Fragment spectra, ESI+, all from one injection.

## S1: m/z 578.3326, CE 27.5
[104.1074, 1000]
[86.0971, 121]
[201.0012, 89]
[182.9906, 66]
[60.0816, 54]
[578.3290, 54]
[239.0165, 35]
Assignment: By mass alone: 104.1074 C5H14NO+, 86.0971 C5H12N+. Often a marker: 104.1074 (choline); isomers are possible.

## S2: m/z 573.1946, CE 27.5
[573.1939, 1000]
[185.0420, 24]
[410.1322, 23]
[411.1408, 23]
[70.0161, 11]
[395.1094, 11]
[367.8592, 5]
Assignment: C27H34NaO12+; most likely C27H34O12 as [M+Na]+. No structure assigned.
Ranked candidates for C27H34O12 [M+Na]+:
- Eucommin A, COc1cc(C2OCC3C(c4cc(OC)c(OC5OC(CO)C(O)C(O)C5O)c(OC)c4)OCC23)ccc1O: 20%
- Tracheloside, COc1ccc(CC2COC(=O)C2(O)Cc2ccc(OC3OC(CO)C(O)C(O)C3O)c(OC)c2)cc1OC: 7%
- COc1ccc(CC2(O)C(=O)OCC2Cc2ccc(OC)c(OC3OC(CO)C(O)C(O)C3O)c2)cc1OC: 7%
- none of these: 66%
Annotated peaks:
- 573.1939: precursor
- 411.1408: C21H24NaO7+
- 395.1094: C20H20NaO7+
- 185.0420: C6H10NaO5+

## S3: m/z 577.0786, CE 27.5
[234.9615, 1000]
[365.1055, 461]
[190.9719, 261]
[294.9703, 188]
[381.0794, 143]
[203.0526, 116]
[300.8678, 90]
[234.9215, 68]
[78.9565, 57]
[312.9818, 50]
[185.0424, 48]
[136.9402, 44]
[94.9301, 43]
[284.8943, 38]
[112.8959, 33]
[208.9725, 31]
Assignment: Likely inorganic or metal-containing ion.

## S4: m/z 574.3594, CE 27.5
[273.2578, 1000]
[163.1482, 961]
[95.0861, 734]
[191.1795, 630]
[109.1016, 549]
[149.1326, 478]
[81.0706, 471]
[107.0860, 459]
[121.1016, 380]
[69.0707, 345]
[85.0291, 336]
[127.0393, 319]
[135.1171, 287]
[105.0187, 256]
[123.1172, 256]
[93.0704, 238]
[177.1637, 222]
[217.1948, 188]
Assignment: Candidate ion formulas, none certain: C29H52NO10+ (82% of fragment height). If C29H52NO10+: fragment formulas: 273.2578 C20H33+, 217.1948 C16H25+, 191.1795 C14H23+, 177.1637 C13H21+, 163.1482 C12H19+, 149.1326 C11H17+, 135.1171 C10H15+, 127.0393 C6H7O3+, 123.1172 C9H15+, 121.1016 C9H13+, 109.1016 C8H13+, 107.0860 C8H11+, 105.0187 C3H5O4+, 95.0861 C7H11+, 93.0704 C7H9+, 85.0291 C4H5O2+, 81.0706 C6H9+, 69.0707 C5H9+.

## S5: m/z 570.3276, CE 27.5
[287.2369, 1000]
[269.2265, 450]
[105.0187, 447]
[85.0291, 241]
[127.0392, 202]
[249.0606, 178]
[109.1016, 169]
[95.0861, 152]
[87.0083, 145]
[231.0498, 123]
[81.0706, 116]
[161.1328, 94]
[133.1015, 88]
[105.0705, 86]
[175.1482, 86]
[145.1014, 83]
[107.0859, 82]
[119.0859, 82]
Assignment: Candidate ion formulas, none certain: C29H48NO10+ (86% of fragment height). If C29H48NO10+: assigned ions: 287.2369 C20H31O+, 269.2265 C20H29+, 249.0606 C9H13O8+, 231.0498 C9H11O7+, 175.1482 C13H19+, 161.1328 C12H17+, 145.1014 C11H13+, 133.1015 C10H13+, 127.0392 C6H7O3+, 119.0859 C9H11+, 109.1016 C8H13+, 107.0859 C8H11+, 105.0705 C8H9+, 105.0187 C3H5O4+, 95.0861 C7H11+, 87.0083 C3H3O3+, 85.0291 C4H5O2+, 81.0706 C6H9+.

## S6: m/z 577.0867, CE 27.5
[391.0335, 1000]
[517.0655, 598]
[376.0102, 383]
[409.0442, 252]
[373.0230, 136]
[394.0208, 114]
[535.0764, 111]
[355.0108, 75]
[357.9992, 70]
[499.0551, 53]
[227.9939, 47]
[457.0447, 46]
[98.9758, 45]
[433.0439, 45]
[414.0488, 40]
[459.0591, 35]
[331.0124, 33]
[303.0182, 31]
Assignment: Neutral losses: C2H2O to 535.0764, C2H4O2 to 517.0655.

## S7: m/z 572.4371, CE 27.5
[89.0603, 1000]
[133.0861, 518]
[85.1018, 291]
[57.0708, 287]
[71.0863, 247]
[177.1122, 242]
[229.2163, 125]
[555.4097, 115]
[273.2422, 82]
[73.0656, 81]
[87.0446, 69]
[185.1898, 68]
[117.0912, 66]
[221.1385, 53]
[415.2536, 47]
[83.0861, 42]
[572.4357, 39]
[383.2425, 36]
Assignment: [M+NH4]+ of C28H58O10; a weak lead is CCCCCCCCCCOCCOCCOCCOCCOCCOCCOCCOCCOCCO or something close to it. Likely class: Organooxygen compounds.
Ranked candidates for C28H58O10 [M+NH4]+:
- CCCCCCCCCCOCCOCCOCCOCCOCCOCCOCCOCCOCCO: 53%
- CC(C)CCCCCCCOCCOCCOCCOCCOCCOCCOCCOCCOCCO: 4%
- none of these: 43%
Annotated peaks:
- 572.4357: precursor
- 555.4097: C28H59O10+ (NH3 lost)
- 415.2536: C18H39O10+
- 273.2422: C16H33O3+
- 229.2163: C14H29O2+
- 221.1385: C10H21O5+
- 185.1898: C12H25O+
- 177.1122: C8H17O4+
- 133.0861: C6H13O3+
- 117.0912: C6H13O2+
- 89.0603: C4H9O2+
- 87.0446: C4H7O2+
- 85.1018: C6H13+
- 83.0861: C6H11+
- 73.0656: C4H9O+
- 71.0863: C5H11+
- 57.0708: C4H9+

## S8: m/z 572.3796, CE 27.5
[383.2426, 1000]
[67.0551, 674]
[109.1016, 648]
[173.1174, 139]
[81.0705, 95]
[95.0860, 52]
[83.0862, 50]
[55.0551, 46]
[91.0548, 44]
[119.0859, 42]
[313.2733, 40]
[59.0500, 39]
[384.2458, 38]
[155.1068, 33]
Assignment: Best ion formula, uncertain: C30H54NO9+.
Annotated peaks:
- 383.2426: C21H35O6+
- 313.2733: C19H37O3+
- 173.1174: C9H17O3+
- 119.0859: C9H11+
- 109.1016: C8H13+
- 95.0860: C7H11+
- 91.0548: C7H7+
- 83.0862: C6H11+
- 81.0705: C6H9+
- 67.0551: C5H7+
- 55.0551: C4H7+

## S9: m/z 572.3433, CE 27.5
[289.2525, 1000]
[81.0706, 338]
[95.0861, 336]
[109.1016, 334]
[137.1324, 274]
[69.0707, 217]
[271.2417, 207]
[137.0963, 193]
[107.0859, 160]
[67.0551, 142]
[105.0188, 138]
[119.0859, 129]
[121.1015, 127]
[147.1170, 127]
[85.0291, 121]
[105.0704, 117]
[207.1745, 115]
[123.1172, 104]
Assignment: Best ion formula, uncertain: C29H50NO10+.
Annotated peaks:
- 289.2525: C20H33O+
- 271.2417: C20H31+
- 207.1745: C14H23O+
- 147.1170: C11H15+
- 137.1324: C10H17+
- 137.0963: C9H13O+
- 123.1172: C9H15+
- 121.1015: C9H13+
- 119.0859: C9H11+
- 109.1016: C8H13+
- 107.0859: C8H11+
- 105.0704: C8H9+
- 105.0188: C3H5O4+
- 95.0861: C7H11+
- 85.0291: C4H5O2+
- 81.0706: C6H9+
- 69.0707: C5H9+
- 67.0551: C5H7+

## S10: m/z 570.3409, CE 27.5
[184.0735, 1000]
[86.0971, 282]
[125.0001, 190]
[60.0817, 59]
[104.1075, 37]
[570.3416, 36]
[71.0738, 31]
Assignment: Candidate ion formulas, none certain: C26H53NO10P+ (65% of fragment height); C31H49NNaO7+ (61% of fragment height). The first would be C26H52NO10P as [M+H]+. If C26H53NO10P+: fragments: 184.0735 C5H15NO4P+, 125.0001 C2H6O4P+, 86.0971 C5H12N+, 60.0817 C3H10N+.

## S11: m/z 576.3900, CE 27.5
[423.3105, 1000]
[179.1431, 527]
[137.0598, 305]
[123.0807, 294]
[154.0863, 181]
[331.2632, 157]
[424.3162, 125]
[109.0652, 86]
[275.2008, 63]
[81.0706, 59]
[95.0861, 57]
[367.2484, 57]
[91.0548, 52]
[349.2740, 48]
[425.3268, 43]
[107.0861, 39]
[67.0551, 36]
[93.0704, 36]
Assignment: Candidate ion formulas, none certain: C33H54NO7+ (83% of fragment height). If C33H54NO7+: assigned ions: 425.3268 C25H45O5+, 423.3105 C25H43O5+, 367.2484 C21H35O5+, 349.2740 C22H37O3+, 331.2632 C22H35O2+, 275.2008 C18H27O2+, 179.1431 C12H19O+, 154.0863 C8H12NO2+, 137.0598 C8H9O2+, 123.0807 C8H11O+, 109.0652 C7H9O+, 95.0861 C7H11+, 91.0548 C7H7+, 81.0706 C6H9+.

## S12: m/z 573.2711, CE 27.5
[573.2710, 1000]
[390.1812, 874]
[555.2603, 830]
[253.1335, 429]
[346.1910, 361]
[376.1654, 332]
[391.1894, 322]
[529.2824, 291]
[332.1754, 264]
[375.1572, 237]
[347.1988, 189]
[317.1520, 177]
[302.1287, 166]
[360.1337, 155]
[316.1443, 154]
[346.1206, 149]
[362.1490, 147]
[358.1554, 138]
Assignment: Candidate ion formulas, none certain: C32H37N4O6+ (93% of fragment height). Neutral losses: H2O to 555.2603, CO2 to 529.2824.

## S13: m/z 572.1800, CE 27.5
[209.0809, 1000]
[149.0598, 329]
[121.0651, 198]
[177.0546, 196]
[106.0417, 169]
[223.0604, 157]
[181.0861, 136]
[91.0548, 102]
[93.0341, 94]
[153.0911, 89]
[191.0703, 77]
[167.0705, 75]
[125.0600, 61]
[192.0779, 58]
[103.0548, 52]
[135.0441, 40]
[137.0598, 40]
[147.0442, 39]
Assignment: Candidate ion formulas, none certain: C25H34NO12S+ (100% of fragment height); C19H35NNaO17+ (100% of fragment height). By mass alone: 167.0705 C9H11O3+, 125.0600 C7H9O2+, 121.0651 C8H9O+, 103.0548 C8H7+, 93.0341 C6H5O+, 91.0548 C7H7+.

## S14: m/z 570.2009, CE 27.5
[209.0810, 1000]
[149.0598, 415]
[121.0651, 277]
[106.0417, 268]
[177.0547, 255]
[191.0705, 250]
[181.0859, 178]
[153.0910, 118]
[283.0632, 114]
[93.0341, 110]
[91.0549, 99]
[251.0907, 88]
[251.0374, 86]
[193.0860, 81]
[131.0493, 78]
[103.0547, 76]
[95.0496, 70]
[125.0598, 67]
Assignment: By mass alone: 125.0598 C7H9O2+, 121.0651 C8H9O+, 103.0547 C8H7+, 95.0496 C6H7O+, 93.0341 C6H5O+.

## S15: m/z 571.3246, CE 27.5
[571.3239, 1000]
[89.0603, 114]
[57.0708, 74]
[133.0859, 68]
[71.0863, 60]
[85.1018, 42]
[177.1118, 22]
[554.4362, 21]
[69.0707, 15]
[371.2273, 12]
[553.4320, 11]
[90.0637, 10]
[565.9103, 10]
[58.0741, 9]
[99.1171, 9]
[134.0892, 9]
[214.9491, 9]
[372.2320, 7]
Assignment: Best ion formula, uncertain: C31H48NaO8+.
Annotated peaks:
- 571.3239: precursor
- 99.1171: C7H15+
- 85.1018: C6H13+
- 71.0863: C5H11+
- 69.0707: C5H9+
- 57.0708: C4H9+

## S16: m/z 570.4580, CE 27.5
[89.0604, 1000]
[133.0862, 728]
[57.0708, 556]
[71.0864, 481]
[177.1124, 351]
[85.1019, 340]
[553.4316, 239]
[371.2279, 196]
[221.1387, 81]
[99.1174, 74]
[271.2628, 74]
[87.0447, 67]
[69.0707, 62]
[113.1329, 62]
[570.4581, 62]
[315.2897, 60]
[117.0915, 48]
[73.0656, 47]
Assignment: [M+NH4]+ of C29H60O9; a weak lead is CCCCCCCCCCCCCOCCOCCOCCOCCOCCOCCOCCOCCO or something close to it.
Ranked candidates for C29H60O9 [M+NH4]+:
- CCCCCCCCCCCCCOCCOCCOCCOCCOCCOCCOCCOCCO: 41%
- CC(C)CCCCCCCCCCOCCOCCOCCOCCOCCOCCOCCOCCO: 10%
- none of these: 49%
Annotated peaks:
- 570.4581: precursor
- 553.4316: C29H61O9+ (NH3 lost)
- 371.2279: C16H35O9+
- 271.2628: C17H35O2+
- 221.1387: C10H21O5+
- 177.1124: C8H17O4+
- 133.0862: C6H13O3+
- 117.0915: C6H13O2+
- 113.1329: C8H17+
- 99.1174: C7H15+
- 89.0604: C4H9O2+
- 87.0447: C4H7O2+
- 85.1019: C6H13+
- 73.0656: C4H9O+
- 71.0864: C5H11+
- 69.0707: C5H9+
- 57.0708: C4H9+

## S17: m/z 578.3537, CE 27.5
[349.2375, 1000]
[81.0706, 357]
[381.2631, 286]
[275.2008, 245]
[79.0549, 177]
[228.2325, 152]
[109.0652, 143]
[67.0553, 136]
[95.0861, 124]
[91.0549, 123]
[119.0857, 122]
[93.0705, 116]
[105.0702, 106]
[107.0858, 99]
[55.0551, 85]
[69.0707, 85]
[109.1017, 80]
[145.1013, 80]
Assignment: C28H52NO11+; most likely C28H48O11 as [M+NH4]+. No structure assigned.
Annotated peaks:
- 381.2631: C22H37O5+
- 275.2008: C18H27O2+
- 228.2325: C14H30NO+
- 145.1013: C11H13+
- 119.0857: C9H11+
- 109.1017: C8H13+
- 109.0652: C7H9O+
- 107.0858: C8H11+
- 105.0702: C8H9+
- 95.0861: C7H11+
- 93.0705: C7H9+
- 91.0549: C7H7+
- 81.0706: C6H9+
- 79.0549: C6H7+
- 69.0707: C5H9+
- 67.0553: C5H7+
- 55.0551: C4H7+

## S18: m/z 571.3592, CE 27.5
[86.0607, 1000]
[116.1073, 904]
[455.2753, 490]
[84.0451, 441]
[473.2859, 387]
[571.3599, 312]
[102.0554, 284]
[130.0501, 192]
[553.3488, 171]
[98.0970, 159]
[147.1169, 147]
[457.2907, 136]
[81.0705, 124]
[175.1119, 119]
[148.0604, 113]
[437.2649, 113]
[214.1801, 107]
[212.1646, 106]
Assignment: Best ion formula, uncertain: C29H51N2O9+.
Annotated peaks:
- 571.3599: precursor
- 553.3488: C29H49N2O8+ (H2O lost)
- 473.2859: C23H41N2O8+ (C6H10O lost)
- 457.2907: C23H41N2O7+
- 455.2753: C23H39N2O7+
- 437.2649: C23H37N2O6+
- 214.1801: C12H24NO2+
- 212.1646: C12H22NO2+
- 175.1119: C12H15O+
- 148.0604: C5H10NO4+
- 147.1169: C11H15+
- 130.0501: C5H8NO3+
- 116.1073: C6H14NO+
- 102.0554: C4H8NO2+
- 98.0970: C6H12N+
- 86.0607: C4H8NO+
- 84.0451: C4H6NO+
- 81.0705: C6H9+

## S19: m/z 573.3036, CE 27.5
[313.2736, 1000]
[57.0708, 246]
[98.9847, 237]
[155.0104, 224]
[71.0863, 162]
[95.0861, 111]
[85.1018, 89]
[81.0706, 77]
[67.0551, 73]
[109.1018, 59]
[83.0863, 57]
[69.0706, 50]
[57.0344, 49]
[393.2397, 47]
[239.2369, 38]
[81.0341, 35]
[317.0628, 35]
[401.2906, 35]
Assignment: Likely the lipid LPI 16:0 (C25H49O12P, [M+H]+).
Annotated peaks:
- 393.2397: C19H38O6P+
- 313.2736: C19H37O3+
- 155.0104: C3H8O5P+
- 109.1018: C8H13+
- 98.9847: H4O4P+
- 95.0861: C7H11+
- 85.1018: C6H13+
- 83.0863: C6H11+
- 81.0706: C6H9+
- 71.0863: C5H11+
- 69.0706: C5H9+
- 67.0551: C5H7+
- 57.0708: C4H9+
- 57.0344: C3H5O+

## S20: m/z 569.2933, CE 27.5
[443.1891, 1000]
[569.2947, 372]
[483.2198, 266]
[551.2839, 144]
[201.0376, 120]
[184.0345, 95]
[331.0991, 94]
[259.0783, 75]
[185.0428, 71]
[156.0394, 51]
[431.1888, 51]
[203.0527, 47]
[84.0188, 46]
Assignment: Neutral losses: H2O to 551.2839.

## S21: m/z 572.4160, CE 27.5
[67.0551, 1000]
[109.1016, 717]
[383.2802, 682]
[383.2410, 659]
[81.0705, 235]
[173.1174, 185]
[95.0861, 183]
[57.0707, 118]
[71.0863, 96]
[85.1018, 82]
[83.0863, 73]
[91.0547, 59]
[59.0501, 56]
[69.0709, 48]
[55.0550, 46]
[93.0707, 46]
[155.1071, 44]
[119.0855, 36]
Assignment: Best ion formula, uncertain: C31H58NO8+.
Annotated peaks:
- 383.2802: C22H39O5+
- 173.1174: C9H17O3+
- 155.1071: C9H15O2+
- 109.1016: C8H13+
- 95.0861: C7H11+
- 93.0707: C7H9+
- 91.0547: C7H7+
- 85.1018: C6H13+
- 83.0863: C6H11+
- 81.0705: C6H9+
- 71.0863: C5H11+
- 69.0709: C5H9+
- 67.0551: C5H7+
- 59.0501: C3H7O+
- 57.0707: C4H9+
- 55.0550: C4H7+

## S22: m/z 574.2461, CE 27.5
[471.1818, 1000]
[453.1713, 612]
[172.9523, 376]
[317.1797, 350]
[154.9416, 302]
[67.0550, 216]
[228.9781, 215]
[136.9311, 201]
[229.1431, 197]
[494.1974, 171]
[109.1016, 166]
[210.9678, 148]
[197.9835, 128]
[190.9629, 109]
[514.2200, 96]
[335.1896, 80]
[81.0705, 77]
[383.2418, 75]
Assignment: By mass alone: 109.1016 C8H13+, 81.0705 C6H9+.

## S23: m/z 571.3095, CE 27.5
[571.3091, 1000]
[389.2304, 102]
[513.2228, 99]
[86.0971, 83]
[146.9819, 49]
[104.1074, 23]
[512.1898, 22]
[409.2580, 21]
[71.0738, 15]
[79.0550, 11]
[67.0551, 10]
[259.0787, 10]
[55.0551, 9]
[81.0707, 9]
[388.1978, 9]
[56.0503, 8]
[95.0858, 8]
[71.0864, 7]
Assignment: Neutral losses: C6H10O5 to 409.2580. By mass alone: 104.1074 C5H14NO+, 95.0858 C7H11+, 86.0971 C5H12N+. Often a marker: 104.1074 (choline); isomers are possible.

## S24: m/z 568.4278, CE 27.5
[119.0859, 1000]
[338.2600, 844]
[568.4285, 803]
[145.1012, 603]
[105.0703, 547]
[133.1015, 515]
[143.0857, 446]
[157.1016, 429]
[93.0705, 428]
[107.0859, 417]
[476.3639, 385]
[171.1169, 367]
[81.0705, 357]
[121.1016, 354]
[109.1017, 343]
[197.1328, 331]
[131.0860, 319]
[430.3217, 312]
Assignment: Candidate ion formulas, none certain: C36H59NO2P+ (91% of fragment height). By mass alone: 171.1169 C13H15+, 157.1016 C12H13+, 145.1012 C11H13+, 143.0857 C11H11+, 133.1015 C10H13+, 131.0860 C10H11+, 121.1016 C9H13+, 119.0859 C9H11+, 109.1017 C8H13+, 107.0859 C8H11+, 105.0703 C8H9+, 93.0705 C7H9+, 81.0705 C6H9+.

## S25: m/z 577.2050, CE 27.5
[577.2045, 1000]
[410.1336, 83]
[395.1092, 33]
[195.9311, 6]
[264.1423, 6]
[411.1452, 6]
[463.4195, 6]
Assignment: Best ion formula, uncertain: C30H34NaO10+.
Annotated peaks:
- 577.2045: precursor
- 411.1452: C23H23O7+
- 410.1336: C21H23NaO7+•

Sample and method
Species named by the depositors: Sagittaria trifolia
MS platform: Q Exactive
Project: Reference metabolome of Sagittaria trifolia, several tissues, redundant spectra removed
